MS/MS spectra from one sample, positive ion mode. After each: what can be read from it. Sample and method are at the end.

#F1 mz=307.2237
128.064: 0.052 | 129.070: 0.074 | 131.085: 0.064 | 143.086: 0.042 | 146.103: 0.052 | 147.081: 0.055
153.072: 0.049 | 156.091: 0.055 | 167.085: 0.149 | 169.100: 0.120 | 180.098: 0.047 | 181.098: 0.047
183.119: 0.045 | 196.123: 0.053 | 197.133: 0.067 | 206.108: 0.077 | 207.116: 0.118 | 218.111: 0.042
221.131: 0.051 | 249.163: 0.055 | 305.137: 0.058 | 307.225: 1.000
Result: No confident match or formula. RT 5.9 min.

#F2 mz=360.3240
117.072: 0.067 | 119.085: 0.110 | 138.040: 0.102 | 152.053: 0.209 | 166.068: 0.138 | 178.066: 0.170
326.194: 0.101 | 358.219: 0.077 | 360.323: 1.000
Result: Ion formula C22H43NNaO+; adduct and structure open. Another ion of the same compound would help confirm this. RT 10.1 min.

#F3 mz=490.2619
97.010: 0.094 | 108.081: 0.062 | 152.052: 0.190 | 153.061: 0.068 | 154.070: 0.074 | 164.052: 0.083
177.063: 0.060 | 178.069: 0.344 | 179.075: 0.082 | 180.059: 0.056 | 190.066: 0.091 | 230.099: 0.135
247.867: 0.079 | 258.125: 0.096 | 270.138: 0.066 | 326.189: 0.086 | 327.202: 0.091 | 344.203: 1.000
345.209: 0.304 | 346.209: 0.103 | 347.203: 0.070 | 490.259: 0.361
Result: Assigned ions: 344.203 C21H30NOS+, 230.099 C14H16NS+, 178.069 C10H12NS+, 152.052 C8H10NS+. Best ion formula, uncertain: C27H40NO5S+. RT 6.0 min.

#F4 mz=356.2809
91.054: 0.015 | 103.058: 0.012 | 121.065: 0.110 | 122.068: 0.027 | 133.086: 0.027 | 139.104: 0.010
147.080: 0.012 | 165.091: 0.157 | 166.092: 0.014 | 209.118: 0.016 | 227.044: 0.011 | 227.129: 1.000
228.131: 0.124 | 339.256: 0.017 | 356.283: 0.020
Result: Fragment formulas: 227.129 C12H19O4+, 165.091 C10H13O2+, 121.065 C8H9O+. Tentatively CC(C)(C)CC(C)(C)c1ccc(OCCOCCOCCO)cc1 (C20H34O4, [M+NH4]+). RT 5.6 min.
Ranked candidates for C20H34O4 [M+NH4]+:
  CC(C)(C)CC(C)(C)c1ccc(OCCOCCOCCO)cc1 0.63
  CCCCCC(C)(C)c1ccc(OCCOCCOCCO)cc1 0.06
  other 0.31

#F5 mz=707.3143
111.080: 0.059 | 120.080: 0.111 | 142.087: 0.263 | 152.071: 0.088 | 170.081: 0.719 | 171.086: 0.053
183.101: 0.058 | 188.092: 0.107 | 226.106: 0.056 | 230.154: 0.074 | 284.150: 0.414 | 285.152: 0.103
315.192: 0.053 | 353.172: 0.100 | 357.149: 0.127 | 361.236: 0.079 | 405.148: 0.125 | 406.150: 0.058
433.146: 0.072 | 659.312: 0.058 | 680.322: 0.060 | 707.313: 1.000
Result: Fragments with one fitting formula: 152.071 C8H10NO2+, 142.087 C7H12NO2+, 120.080 C8H10N+. Often a marker: 120.080 (phenylalanine immonium); isomers are possible. RT 5.6 min.

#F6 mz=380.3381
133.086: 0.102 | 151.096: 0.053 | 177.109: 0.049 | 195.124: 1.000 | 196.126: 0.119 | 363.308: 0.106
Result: Fragments: 363.308 C20H43O5+, 195.124 C8H19O5+, 151.096 C6H15O4+. Likely 3,6,9,12-Tetraoxatetracosan-1-ol, CCCCCCCCCCCCOCCOCCOCCOCCO or a close isomer (C20H42O5, [M+NH4]+). Likely class: Organooxygen compounds. RT 6.5 min.
Ranked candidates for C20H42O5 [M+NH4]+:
  3,6,9,12-Tetraoxatetracosan-1-ol, CCCCCCCCCCCCOCCOCCOCCOCCO 0.77
  2-[2-[2-[2-(3-methylundecoxy)ethoxy]ethoxy]ethoxy]ethanol, CCCCCCCCC(C)CCOCCOCCOCCOCCO 0.04
  other 0.19

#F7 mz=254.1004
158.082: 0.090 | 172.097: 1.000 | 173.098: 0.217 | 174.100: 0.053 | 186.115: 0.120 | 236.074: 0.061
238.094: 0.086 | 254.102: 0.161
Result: Likely formula C10H17NO5 ([M+Na]+, ion C10H17NNaO5+). A better scan would help confirm this. RT 10.0 min.
Ranked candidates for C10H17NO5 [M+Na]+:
  2-[acetyl(2-acetyloxyethyl)amino]ethyl acetate, CC(=O)OCCN(CCOC(C)=O)C(C)=O 0.33
  other 0.67

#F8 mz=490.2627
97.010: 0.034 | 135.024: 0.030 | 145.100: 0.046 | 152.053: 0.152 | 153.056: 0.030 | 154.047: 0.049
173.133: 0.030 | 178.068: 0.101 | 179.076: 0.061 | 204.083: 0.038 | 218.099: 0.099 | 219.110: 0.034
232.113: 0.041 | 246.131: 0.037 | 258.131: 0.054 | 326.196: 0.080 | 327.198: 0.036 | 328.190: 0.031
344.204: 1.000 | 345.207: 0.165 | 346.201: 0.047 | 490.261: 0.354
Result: Assigned ions: 346.201 C20H28NO4+, 344.204 C21H30NOS+, 258.131 C16H20NS+, 218.099 C13H16NS+, 178.068 C10H12NS+, 152.053 C8H10NS+. Best ion formula, uncertain: C27H40NO5S+. Likely class: Macrolides and analogues. RT 6.1 min.

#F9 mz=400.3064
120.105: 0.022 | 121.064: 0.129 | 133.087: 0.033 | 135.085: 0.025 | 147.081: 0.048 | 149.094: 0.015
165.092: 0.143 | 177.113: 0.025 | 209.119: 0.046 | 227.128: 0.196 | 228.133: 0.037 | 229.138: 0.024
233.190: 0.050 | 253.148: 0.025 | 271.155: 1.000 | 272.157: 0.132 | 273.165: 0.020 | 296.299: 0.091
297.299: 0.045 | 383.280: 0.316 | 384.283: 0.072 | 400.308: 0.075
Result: Fragment formulas: 383.280 C22H39O5+, 271.155 C14H23O5+. Tentatively Triton X-45(n=4), CC(C)(C)CC(C)(C)c1ccc(OCCOCCOCCOCCO)cc1 (C22H38O5, [M+NH4]+). Likely class: Benzene and substituted derivatives. RT 5.6 min.
Ranked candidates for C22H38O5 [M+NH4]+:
  Triton X-45(n=4), CC(C)(C)CC(C)(C)c1ccc(OCCOCCOCCOCCO)cc1 0.66
  CCCCCC(C)(C)c1ccc(OCCOCCOCCOCCO)cc1 0.03
  other 0.31

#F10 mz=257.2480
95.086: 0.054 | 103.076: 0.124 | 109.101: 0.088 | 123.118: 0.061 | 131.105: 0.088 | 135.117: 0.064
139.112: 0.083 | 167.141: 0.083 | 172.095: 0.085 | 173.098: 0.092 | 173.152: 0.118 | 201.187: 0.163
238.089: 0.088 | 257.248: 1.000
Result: Ion formula C16H33O2+; adduct and structure open. A better scan would help confirm this. RT 8.7 min.

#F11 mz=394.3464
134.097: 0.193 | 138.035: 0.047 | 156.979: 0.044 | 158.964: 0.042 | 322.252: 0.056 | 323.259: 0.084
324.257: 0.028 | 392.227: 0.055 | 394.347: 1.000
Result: Main product ions: 322.252 C23H32N+, 134.097 C9H12N+. Likely formula C28H43N ([M+H]+, ion C28H44N+). Likely class: Benzene and substituted derivatives. RT 11.0 min.
Ranked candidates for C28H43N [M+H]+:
  DODPA, CC(C)(C)CC(C)(C)c1ccc(Nc2ccc(C(C)(C)CC(C)(C)C)cc2)cc1 0.30
  CCCCCC(C)(C)c1ccc(Nc2ccc(C(C)(C)CCCCC)cc2)cc1 0.15
  CCC(C)(C)C(C)(C)c1ccc(Nc2ccc(C(C)(C)C(C)(C)CC)cc2)cc1 0.05
  CCCC(C)C(C)(C)c1ccc(Nc2ccc(C(C)(C)C(C)CCC)cc2)cc1 0.03
  other 0.47

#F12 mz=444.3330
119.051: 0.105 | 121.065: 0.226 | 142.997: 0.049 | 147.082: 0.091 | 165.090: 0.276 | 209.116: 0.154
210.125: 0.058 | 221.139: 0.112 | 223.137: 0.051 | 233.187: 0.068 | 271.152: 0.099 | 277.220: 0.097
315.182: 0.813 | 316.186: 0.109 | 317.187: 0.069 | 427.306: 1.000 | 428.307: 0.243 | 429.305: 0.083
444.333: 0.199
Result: Peaks explained: 427.306 C24H43O6+, 315.182 C16H27O6+. [M+NH4]+ of C24H42O6, probably CC(C)(C)CC(C)(C)c1ccc(OCCOCCOCCOCCOCCO)cc1. Likely class: Benzene and substituted derivatives. RT 5.6 min.
Ranked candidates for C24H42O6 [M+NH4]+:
  CC(C)(C)CC(C)(C)c1ccc(OCCOCCOCCOCCOCCO)cc1 0.73
  CCCCCC(C)(C)c1ccc(OCCOCCOCCOCCOCCO)cc1 0.05
  other 0.22

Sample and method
Sample origin: Cyanobacteria
Mass spectrometer: maXis
Study: Cyanobacteria Plate 32 33 34
